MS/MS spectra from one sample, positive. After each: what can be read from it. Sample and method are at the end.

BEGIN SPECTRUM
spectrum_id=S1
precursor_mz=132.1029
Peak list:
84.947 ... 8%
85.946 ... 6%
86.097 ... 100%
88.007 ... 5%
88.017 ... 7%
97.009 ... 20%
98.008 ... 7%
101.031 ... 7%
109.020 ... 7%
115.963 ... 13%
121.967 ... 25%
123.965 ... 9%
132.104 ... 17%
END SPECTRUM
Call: Tentatively Leucine, CC(C)CC(N)C(=O)O or a related isomer (C6H13NO2, [M+H]+). Class: Carboxylic acids and derivatives. Confidence 0.67. Eluted at 10.0 min.
Structure candidates for C6H13NO2 [M+H]+, most likely first: Leucine, CC(C)CC(N)C(=O)O 0.67; Isoleucine, CCC(C)C(N)C(=O)O 0.06; other 0.27
Annotated peaks: 132.104 C6H14NO2+ (precursor); 86.097 C5H12N+

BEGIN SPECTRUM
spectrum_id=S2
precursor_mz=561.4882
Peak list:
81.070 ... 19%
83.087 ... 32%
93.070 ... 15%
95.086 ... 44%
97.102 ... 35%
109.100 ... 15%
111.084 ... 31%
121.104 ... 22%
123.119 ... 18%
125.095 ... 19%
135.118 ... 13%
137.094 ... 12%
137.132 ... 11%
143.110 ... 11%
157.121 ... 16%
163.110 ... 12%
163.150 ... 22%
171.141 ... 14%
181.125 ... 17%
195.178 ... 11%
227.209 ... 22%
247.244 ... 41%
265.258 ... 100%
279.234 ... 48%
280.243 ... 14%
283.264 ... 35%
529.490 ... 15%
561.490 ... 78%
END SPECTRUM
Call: Ion formula C36H65O4+; adduct and structure open. This scan alone may not settle the call. Eluted at 9.8 min.

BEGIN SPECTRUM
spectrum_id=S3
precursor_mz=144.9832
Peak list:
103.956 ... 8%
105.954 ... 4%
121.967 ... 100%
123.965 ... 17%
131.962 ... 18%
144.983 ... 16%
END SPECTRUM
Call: Likely inorganic or metal-containing ion. This scan alone may not settle the call. Confidence 0.74. Eluted at 10.0 min.

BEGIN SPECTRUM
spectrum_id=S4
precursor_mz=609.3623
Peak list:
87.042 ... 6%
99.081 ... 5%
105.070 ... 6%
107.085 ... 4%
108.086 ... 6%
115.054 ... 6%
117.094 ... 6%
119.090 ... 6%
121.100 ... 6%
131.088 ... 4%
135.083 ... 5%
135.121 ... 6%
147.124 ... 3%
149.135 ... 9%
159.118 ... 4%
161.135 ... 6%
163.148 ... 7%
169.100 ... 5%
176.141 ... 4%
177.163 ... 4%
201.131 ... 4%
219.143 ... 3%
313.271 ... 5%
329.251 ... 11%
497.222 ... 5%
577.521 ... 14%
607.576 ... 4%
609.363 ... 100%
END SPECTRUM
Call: By mass alone: 163.148 C12H19+, 159.118 C12H15+, 115.054 C9H7+, 107.085 C8H11+, 105.070 C8H9+, 99.081 C6H11O+. Eluted at 9.8 min.

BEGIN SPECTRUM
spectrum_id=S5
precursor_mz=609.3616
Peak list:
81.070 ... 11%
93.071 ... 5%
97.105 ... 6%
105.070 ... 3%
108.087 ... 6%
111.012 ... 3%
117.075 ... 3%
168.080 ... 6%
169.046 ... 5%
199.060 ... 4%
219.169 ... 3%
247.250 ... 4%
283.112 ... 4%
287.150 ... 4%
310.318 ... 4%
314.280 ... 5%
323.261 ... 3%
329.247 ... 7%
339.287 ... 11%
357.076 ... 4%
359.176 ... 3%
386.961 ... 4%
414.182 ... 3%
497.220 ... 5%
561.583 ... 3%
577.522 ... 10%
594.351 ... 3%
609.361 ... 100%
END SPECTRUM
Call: By mass alone: 105.070 C8H9+, 93.071 C7H9+, 81.070 C6H9+. Eluted at 9.8 min.

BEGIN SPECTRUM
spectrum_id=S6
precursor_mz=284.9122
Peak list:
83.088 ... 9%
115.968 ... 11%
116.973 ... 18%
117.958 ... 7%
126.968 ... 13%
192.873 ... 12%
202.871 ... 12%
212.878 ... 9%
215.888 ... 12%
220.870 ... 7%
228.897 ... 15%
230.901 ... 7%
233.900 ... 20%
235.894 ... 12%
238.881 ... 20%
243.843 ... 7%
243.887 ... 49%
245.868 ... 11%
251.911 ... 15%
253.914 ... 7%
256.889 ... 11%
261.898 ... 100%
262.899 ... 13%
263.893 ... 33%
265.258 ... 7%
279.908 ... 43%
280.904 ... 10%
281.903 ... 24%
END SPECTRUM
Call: Likely inorganic or metal-containing ion. Confidence 0.80. Eluted at 9.8 min.

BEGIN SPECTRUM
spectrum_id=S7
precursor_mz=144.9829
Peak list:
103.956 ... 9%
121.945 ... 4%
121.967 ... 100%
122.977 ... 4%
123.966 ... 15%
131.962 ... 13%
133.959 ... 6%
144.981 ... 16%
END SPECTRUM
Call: Likely inorganic or metal-containing ion. Confidence 0.80. Eluted at 9.9 min.

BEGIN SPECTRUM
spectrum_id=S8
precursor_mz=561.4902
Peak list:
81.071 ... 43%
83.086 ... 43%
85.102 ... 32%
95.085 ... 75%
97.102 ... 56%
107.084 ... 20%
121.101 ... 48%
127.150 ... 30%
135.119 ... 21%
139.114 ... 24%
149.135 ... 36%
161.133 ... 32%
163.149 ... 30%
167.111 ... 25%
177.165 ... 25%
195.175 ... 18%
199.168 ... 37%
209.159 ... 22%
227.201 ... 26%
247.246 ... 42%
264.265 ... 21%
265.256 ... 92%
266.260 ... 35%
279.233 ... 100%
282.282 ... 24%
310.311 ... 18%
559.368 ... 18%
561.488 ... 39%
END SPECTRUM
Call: Best ion formula, uncertain: C36H65O4+. Eluted at 9.8 min.

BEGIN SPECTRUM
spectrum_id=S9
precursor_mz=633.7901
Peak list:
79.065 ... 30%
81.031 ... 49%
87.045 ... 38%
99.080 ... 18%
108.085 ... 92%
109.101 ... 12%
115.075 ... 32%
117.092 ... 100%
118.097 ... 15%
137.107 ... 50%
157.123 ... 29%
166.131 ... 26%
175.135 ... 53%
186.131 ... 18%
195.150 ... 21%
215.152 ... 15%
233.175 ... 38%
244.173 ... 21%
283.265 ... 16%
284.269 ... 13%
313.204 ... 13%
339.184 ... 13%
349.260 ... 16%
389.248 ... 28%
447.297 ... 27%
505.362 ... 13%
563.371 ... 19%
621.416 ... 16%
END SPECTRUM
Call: By mass alone: 117.092 C6H13O2+, 87.045 C4H7O2+. Eluted at 9.9 min.

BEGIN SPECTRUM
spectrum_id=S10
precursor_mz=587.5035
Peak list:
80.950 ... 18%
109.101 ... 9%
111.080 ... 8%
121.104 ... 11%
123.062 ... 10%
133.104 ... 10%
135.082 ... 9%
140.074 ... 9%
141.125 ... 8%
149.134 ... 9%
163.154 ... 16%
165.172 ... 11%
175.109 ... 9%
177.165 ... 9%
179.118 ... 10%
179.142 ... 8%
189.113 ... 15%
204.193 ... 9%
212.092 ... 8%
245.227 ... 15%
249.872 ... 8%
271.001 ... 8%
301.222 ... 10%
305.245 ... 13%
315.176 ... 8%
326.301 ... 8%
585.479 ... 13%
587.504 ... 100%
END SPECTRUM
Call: Best ion formula, uncertain: C38H67O4+. This scan alone may not settle the call. Eluted at 10.0 min.

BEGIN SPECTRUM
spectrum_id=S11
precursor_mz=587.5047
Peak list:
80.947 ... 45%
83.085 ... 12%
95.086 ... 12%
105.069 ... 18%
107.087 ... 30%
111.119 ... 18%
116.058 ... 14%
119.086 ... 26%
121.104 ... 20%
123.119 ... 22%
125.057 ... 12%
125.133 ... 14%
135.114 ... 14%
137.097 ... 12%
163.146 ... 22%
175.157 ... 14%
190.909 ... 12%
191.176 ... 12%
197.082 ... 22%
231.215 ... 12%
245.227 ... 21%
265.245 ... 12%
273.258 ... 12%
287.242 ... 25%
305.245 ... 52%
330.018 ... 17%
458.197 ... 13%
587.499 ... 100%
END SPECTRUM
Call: By mass alone: 135.114 C5H15N2O2+, 125.133 C9H17+, 119.086 C9H11+, 107.087 C8H11+, 95.086 C7H11+. Eluted at 10.0 min.

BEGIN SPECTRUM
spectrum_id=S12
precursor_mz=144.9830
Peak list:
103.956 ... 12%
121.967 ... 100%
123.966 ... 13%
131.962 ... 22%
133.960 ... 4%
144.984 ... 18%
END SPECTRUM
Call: Likely inorganic or metal-containing ion. This scan alone may not settle the call. Confidence 0.77. Eluted at 10.0 min.

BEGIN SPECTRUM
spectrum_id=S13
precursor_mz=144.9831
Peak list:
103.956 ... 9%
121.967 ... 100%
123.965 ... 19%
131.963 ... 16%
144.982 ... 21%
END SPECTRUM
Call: Likely inorganic or metal-containing ion. Confidence 0.80. Eluted at 10.0 min.

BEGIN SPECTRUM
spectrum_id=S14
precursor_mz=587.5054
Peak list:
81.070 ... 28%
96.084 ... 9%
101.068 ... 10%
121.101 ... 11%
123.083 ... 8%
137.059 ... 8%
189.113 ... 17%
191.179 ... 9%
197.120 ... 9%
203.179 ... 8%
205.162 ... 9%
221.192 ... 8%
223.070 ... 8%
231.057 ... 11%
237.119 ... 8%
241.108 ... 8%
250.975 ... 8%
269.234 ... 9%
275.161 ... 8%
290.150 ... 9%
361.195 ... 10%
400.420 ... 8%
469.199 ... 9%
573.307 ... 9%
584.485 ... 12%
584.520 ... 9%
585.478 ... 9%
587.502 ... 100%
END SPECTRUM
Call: By mass alone: 121.101 C9H13+, 81.070 C6H9+. Eluted at 9.9 min.

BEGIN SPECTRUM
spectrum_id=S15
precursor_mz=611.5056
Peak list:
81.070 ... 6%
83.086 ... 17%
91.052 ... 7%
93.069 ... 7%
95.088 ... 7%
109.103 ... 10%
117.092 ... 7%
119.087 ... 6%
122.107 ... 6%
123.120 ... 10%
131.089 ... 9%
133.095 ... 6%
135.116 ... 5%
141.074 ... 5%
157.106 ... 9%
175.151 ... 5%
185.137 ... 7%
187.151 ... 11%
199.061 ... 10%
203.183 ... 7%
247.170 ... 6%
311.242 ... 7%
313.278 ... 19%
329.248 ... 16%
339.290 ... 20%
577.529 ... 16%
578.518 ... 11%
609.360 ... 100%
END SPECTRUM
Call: Best ion formula, uncertain: C40H67O4+. Much of the strong signal is not assigned to this ion. Eluted at 9.8 min.

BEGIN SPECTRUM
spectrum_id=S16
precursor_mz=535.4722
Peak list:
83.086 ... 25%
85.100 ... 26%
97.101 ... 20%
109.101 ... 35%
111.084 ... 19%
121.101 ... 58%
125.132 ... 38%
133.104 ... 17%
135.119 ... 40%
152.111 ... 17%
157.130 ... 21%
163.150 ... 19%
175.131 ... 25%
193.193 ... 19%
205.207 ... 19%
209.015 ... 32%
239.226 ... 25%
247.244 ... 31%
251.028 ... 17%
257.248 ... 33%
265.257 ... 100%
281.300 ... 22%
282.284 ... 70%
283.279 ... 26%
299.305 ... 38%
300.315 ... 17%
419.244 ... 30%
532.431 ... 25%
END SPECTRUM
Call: Best ion formula, uncertain: C34H63O4+. This scan alone may not settle the call. Much of the strong signal is not assigned to this ion. Eluted at 9.8 min.

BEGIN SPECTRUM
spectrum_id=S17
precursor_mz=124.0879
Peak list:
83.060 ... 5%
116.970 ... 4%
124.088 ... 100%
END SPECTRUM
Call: Best ion formula, uncertain: C6H10N3+. This scan alone may not settle the call. Confidence 0.77. Eluted at 9.9 min.
Annotated peaks: 124.088 C6H10N3+ (precursor); 83.060 C4H7N2+

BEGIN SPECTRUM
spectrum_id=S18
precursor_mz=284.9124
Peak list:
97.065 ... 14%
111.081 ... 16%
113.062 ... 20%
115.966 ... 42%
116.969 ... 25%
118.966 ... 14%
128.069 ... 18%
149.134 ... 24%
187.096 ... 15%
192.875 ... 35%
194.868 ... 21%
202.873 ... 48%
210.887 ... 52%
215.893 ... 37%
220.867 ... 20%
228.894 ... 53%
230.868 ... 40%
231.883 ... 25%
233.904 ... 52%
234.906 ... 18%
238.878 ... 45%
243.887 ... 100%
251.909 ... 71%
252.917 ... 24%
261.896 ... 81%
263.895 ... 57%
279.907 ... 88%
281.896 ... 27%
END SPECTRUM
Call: Likely inorganic or metal-containing ion. Confidence 0.65. Eluted at 9.8 min.

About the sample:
Source: Homo sapiens
Instrument: maXis
Material: stool
Cesarean delivery: No
Treatment: antibiotic use: <1 month
Clinical group: rotavirus vaccine responder
Extract: 90% ethanol
Data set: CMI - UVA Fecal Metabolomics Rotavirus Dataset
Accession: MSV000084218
